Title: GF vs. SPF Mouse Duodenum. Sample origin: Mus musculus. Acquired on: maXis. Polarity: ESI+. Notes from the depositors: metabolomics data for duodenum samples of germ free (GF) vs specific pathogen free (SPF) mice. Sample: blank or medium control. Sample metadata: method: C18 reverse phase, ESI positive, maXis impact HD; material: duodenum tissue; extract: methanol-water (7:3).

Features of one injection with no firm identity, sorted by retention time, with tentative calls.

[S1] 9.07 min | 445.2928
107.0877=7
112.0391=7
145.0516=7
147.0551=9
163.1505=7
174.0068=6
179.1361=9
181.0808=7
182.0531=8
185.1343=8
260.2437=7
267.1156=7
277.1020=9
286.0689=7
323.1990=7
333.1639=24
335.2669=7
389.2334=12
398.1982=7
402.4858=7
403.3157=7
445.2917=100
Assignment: Tentative composition C25H42NaO5+. Another ion of the same compound would help confirm this.

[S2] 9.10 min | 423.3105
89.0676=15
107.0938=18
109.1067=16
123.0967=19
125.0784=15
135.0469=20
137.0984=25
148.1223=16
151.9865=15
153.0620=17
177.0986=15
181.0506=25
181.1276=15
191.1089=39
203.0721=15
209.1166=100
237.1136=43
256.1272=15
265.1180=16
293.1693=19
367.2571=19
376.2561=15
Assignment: Tentative composition C25H43O5+. Some main peaks are unassigned, so the spectrum may be mixed.

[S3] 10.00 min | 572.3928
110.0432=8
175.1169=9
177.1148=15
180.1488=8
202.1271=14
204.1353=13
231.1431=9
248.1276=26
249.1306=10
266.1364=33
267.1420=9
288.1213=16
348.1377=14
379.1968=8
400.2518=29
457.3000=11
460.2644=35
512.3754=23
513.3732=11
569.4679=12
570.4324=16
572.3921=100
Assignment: No confident match or formula.

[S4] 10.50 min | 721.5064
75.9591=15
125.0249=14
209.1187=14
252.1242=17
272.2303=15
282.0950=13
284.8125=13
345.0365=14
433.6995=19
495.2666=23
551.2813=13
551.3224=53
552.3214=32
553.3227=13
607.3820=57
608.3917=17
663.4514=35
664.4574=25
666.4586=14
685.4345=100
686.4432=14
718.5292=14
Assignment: Tentative composition C44H70N2O4P+. Another ion of the same compound would help confirm this.

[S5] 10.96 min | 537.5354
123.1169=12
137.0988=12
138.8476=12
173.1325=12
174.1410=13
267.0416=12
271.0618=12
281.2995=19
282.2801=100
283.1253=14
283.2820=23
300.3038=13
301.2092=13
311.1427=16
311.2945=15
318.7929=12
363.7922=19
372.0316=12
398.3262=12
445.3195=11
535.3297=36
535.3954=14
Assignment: Tentative composition C34H69N2O2+. Some main peaks are unassigned, so the spectrum may be mixed.

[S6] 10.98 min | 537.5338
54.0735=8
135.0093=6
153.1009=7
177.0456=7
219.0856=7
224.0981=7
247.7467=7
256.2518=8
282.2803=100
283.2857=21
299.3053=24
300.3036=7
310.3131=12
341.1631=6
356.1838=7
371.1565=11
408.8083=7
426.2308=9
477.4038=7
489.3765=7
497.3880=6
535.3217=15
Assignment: C34H69N2O2+; most likely C34H68N2O2 as [M+H]+. No structure assigned. Likely class: Fatty Acyls. Confidence 0.75.
Candidates for C34H68N2O2 [M+H]+, with the chance of each: 0.38 N-[2-(hexadecanoylamino)ethyl]hexadecanamide, CCCCCCCCCCCCCCCC(=O)NCCNC(=O)CCCCCCCCCCCCCCC; 0.04 2-hexyl-N-[2-(2-hexyldecanoylamino)ethyl]decanamide, CCCCCCCCC(CCCCCC)C(=O)NCCNC(=O)C(CCCCCC)CCCCCCCC; 0.58 something else
Assigned peaks: 282.2803 = C18H36NO+; 299.3053 = C18H39N2O+
